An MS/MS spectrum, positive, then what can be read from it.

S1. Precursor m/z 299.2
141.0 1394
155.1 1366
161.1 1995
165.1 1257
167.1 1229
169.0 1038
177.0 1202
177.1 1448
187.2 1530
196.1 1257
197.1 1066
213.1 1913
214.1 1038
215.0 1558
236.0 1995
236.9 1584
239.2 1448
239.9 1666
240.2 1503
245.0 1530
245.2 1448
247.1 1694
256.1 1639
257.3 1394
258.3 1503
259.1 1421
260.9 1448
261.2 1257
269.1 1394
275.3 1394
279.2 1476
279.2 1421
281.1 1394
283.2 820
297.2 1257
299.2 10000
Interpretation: Ion formula probably C16H27O5+. Another ion of the same compound would help confirm this. tR 278 s.

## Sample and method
Study organism: Homo sapiens
Acquired on: maXis
Title: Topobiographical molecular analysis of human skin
